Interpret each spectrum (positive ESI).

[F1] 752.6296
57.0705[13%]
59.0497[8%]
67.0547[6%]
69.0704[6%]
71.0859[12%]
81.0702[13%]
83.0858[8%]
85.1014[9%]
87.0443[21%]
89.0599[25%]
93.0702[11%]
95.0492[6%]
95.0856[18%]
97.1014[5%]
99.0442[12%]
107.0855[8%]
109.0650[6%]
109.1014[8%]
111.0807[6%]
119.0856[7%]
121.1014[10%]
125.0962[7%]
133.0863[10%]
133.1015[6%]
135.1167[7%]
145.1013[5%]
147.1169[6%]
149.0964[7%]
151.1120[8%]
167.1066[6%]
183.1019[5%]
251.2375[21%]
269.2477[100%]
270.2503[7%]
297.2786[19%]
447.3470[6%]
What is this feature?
Ranked ion formulas (unconfirmed): C47H82N3O4+ (100% of fragment height). Low-mass fragments fit 151.1120 C10H15O+, 149.0964 C10H13O+, 147.1169 C11H15+, 135.1167 C10H15+, 119.0856 C9H11+, 111.0807 C7H11O+, 109.1014 C8H13+, 109.0650 C7H9O+, 107.0855 C8H11+, 99.0442 C5H7O2+, 97.1014 C7H13+, 95.0856 C7H11+, 95.0492 C6H7O+, 93.0702 C7H9+, 89.0599 C4H9O2+, 87.0443 C4H7O2+, 85.1014 C6H13+, 83.0858 C6H11+, 81.0702 C6H9+, 71.0859 C5H11+, 69.0704 C5H9+, 67.0547 C5H7+, 59.0497 C3H7O+, 57.0705 C4H9+. RT 394 s.

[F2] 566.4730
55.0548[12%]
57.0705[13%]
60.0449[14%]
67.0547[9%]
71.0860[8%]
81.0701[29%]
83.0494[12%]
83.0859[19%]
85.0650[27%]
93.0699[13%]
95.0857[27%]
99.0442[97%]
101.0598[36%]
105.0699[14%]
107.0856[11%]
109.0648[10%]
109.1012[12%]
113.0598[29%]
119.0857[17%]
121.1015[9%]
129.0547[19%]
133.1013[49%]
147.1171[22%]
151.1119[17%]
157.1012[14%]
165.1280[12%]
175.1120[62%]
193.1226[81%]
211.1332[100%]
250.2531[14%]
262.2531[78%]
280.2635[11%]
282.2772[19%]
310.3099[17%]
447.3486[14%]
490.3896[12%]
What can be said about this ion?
Low-mass fragments fit 165.1280 C11H17O+, 157.1012 C12H13+, 151.1119 C10H15O+, 147.1171 C11H15+, 129.0547 C6H9O3+, 119.0857 C9H11+, 113.0598 C6H9O2+, 109.1012 C8H13+, 109.0648 C7H9O+, 107.0856 C8H11+, 105.0699 C8H9+, 101.0598 C5H9O2+, 99.0442 C5H7O2+, 95.0857 C7H11+, 93.0699 C7H9+, 85.0650 C5H9O+, 83.0859 C6H11+, 83.0494 C5H7O+, 81.0701 C6H9+, 71.0860 C5H11+, 67.0547 C5H7+, 60.0449 C2H6NO+, 57.0705 C4H9+, 55.0548 C4H7+. RT 397 s.

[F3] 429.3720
57.0705[22%] (C4H9+)
60.0813[9%]
67.0546[4%]
69.0703[8%] (C5H9+)
71.0859[16%] (C5H11+)
81.0701[18%] (C6H9+)
83.0857[7%] (C6H11+)
85.0286[90%] (C4H5O2+)
85.1014[9%] (C6H13+)
86.0319[6%]
95.0856[22%] (C7H11+)
97.1014[8%] (C7H13+)
107.0854[4%] (C8H11+)
109.1013[14%] (C8H13+)
111.1166[5%] (C8H15+)
121.1012[5%]
123.1167[6%] (C9H15+)
133.1008[3%]
135.1166[5%] (C10H15+)
137.1324[3%]
147.1166[3%]
149.0961[10%] (C10H13O+)
159.1166[4%] (C12H15+)
163.1119[21%] (C11H15O+)
165.0912[100%] (C10H13O2+)
173.0959[3%]
175.1122[8%] (C12H15O+)
177.0917[9%] (C11H13O2+)
191.1065[12%] (C12H15O2+)
191.1792[4%]
201.1268[3%]
205.1226[11%] (C13H17O2+)
219.1380[5%] (C14H19O2+)
233.1531[4%]
411.3629[7%] (C29H47O+ loss of H2O)
429.3734[63%] (C29H49O2+ precursor)
What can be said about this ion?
Ion formula probably C29H49O2+. This scan alone may not settle the call. RT 395 s.

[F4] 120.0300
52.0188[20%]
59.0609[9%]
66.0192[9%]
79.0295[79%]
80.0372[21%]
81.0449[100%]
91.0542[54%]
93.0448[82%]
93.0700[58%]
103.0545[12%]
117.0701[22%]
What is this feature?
Low-mass fragments fit 81.0449 C4H5N2+, 52.0188 C3H2N+. RT 394 s.

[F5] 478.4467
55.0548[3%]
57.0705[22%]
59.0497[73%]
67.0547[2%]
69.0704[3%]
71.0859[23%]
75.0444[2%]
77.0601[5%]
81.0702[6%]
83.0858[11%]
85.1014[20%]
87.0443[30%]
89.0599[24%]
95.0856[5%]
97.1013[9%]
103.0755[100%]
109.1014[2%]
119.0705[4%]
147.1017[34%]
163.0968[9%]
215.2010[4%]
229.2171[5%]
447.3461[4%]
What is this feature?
Low-mass fragments fit 147.1017 C7H15O3+, 103.0755 C5H11O2+, 97.1013 C7H13+, 89.0599 C4H9O2+, 87.0443 C4H7O2+, 85.1014 C6H13+, 83.0858 C6H11+, 81.0702 C6H9+, 71.0859 C5H11+, 59.0497 C3H7O+, 57.0705 C4H9+. RT 397 s.

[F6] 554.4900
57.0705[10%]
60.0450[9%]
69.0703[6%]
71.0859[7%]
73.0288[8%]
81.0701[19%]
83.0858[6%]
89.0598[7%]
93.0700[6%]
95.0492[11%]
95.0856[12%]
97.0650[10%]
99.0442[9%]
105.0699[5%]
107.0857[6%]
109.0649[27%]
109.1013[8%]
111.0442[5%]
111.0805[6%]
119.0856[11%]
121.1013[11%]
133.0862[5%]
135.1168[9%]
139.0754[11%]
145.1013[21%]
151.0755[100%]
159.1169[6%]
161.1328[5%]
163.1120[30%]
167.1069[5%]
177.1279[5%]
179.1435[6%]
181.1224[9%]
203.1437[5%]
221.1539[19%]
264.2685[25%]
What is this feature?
Ranked ion formulas (unconfirmed): C32H64N3O4+ (100% of fragment height). Low-mass fragments fit 163.1120 C11H15O+, 161.1328 C12H17+, 159.1169 C12H15+, 145.1013 C11H13+, 135.1168 C10H15+, 119.0856 C9H11+, 111.0805 C7H11O+, 109.1013 C8H13+, 109.0649 C7H9O+, 107.0857 C8H11+, 105.0699 C8H9+, 99.0442 C5H7O2+, 97.0650 C6H9O+, 95.0856 C7H11+, 95.0492 C6H7O+, 93.0700 C7H9+, 89.0598 C4H9O2+, 83.0858 C6H11+, 81.0701 C6H9+, 73.0288 C3H5O2+, 71.0859 C5H11+, 69.0703 C5H9+, 60.0450 C2H6NO+, 57.0705 C4H9+. RT 395 s.

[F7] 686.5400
57.0705[33%] (C4H9+)
69.0702[22%] (C5H9+)
71.0496[25%] (C4H7O+)
71.0859[37%] (C5H11+)
73.0288[32%] (C3H5O2+)
81.0701[49%] (C6H9+)
83.0494[18%] (C5H7O+)
83.0858[19%] (C6H11+)
85.1015[17%] (C6H13+)
89.0599[16%] (C4H9O2+)
93.0701[23%] (C7H9+)
95.0493[21%] (C6H7O+)
95.0857[42%] (C7H11+)
97.0650[16%] (C6H9O+)
97.1013[21%] (C7H13+)
99.0440[26%] (C5H7O2+)
107.0856[35%] (C8H11+)
109.0649[23%] (C7H9O+)
109.1013[30%] (C8H13+)
111.0443[30%] (C6H7O2+)
111.0809[24%] (C7H11O+)
119.0861[20%] (C9H11+)
121.1013[20%]
125.0598[23%] (C7H9O2+)
125.0964[21%]
133.1013[26%]
135.1168[27%] (C10H15+)
145.1018[20%] (C11H13+)
147.1172[20%] (C11H15+)
149.0961[36%] (C10H13O+)
151.1120[33%] (C10H15O+)
163.1121[22%] (C11H15O+)
167.1072[28%] (C10H15O2+)
181.1225[100%] (C11H17O2+)
183.1382[20%] (C11H19O2+)
301.1790[29%] (C19H25O3+)
What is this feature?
Ion formula probably C35H76NO11+. This spectrum alone may not be enough to confirm it. RT 396 s.
Structure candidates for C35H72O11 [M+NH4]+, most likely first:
- 0.12 CCCCCCCCCCCCCCCOCCOCCOCCOCCOCCOCCOCCOCCOCCOCCO
- 0.88 other

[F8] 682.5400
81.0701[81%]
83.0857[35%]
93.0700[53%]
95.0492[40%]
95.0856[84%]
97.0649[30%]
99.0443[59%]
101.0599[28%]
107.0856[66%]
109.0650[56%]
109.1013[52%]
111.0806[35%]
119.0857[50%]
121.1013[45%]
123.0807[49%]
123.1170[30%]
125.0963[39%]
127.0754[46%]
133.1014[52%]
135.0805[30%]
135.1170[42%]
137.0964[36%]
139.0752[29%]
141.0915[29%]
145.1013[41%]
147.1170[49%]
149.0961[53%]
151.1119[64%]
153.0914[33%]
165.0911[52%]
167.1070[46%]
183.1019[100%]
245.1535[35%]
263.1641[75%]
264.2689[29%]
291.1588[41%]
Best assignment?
Ranked ion formulas (unconfirmed): C43H72NO5+ (100% of fragment height); C36H77NO8P+ (100% of fragment height). If right, neutral C43H68O5, [M+NH4]+. If C43H72NO5+: fragments: 291.1588 C17H23O4+, 264.2689 C18H34N+, 263.1641 C16H23O3+, 245.1535 C16H21O2+, 183.1019 C10H15O3+, 167.1070 C10H15O2+, 165.0911 C10H13O2+, 153.0914 C9H13O2+, 151.1119 C10H15O+, 149.0961 C10H13O+, 147.1170 C11H15+, 145.1013 C11H13+, 141.0915 C8H13O2+, 139.0752 C8H11O2+, 137.0964 C9H13O+, 135.1170 C10H15+, 135.0805 C9H11O+, 127.0754 C7H11O2+, 123.1170 C9H15+, 119.0857 C9H11+, 111.0806 C7H11O+, 109.1013 C8H13+, 109.0650 C7H9O+, 107.0856 C8H11+, 101.0599 C5H9O2+, 99.0443 C5H7O2+, 97.0649 C6H9O+, 95.0856 C7H11+, 95.0492 C6H7O+, 93.0700 C7H9+, 83.0857 C6H11+, 81.0701 C6H9+. RT 394 s.

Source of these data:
Sample origin: Homo sapiens
Mass spectrometer: Q Exactive
Method: C18 positive ESI, Q Exactive
Material: vagina
Clinical group: healthy
Extract: ethanol-water (9:1)
Data set: Amerindians UrbanizationGradient
